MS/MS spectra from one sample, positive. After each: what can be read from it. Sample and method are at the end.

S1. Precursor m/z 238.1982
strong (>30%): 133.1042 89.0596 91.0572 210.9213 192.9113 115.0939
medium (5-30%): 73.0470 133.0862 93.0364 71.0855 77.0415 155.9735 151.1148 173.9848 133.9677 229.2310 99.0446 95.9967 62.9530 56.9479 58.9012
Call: Unassigned. It comes off at 7.9 min.

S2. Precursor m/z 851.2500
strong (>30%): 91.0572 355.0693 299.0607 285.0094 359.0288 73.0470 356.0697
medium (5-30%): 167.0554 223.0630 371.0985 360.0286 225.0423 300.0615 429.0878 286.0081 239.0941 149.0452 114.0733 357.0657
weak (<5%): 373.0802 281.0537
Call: Reads as siloxane background ion. It comes off at 10.2 min.

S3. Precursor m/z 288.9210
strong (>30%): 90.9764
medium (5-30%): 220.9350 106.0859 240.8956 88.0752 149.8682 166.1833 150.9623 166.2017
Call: Reads as inorganic or metal-containing ion. It comes off at 10.8 min.

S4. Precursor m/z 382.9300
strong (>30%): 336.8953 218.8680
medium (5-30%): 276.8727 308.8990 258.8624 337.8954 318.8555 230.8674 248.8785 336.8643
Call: Reads as inorganic or metal-containing ion. It comes off at 11.9 min.

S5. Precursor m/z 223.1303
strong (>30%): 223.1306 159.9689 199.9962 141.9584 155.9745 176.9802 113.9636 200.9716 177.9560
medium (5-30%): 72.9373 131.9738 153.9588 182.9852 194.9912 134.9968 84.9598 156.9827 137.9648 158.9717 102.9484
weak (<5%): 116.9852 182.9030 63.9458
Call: Reads as inorganic or metal-containing ion. It comes off at 4.6 min.

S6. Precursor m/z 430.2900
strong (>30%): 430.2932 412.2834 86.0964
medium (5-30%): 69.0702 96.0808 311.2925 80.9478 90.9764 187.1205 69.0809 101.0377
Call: Unknown. It comes off at 7.8 min.

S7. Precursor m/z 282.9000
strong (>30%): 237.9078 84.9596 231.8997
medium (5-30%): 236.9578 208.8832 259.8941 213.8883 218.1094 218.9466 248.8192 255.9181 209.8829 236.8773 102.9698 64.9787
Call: Reads as inorganic or metal-containing ion. It comes off at 12.0 min.

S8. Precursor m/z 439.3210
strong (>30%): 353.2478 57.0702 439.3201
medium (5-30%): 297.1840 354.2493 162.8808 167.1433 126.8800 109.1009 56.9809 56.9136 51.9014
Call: Peaks explained: 353.2478 C24H33O2+, 57.0702 C4H9+. Likely formula C29H42O3 ([M+H]+, ion C29H43O3+). It comes off at 8.8 min.

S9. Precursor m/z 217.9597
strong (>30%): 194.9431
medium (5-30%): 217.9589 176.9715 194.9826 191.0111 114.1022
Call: Reads as inorganic or metal-containing ion. It comes off at 1.3 min.

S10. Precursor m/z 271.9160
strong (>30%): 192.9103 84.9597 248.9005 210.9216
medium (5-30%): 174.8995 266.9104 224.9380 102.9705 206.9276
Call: Reads as inorganic or metal-containing ion. It comes off at 5.7 min.

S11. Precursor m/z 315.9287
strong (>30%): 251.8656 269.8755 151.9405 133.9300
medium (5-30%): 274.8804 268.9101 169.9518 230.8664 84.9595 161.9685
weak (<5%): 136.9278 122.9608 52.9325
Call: Reads as inorganic or metal-containing ion. It comes off at 8.6 min.

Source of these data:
Source given for the study: food fermentation metagenome
Acquired on: Q Exactive
Preparation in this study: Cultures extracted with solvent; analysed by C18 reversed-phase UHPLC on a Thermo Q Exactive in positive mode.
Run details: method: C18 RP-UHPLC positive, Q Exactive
Title: cheese cultures - Jan 2018
Repository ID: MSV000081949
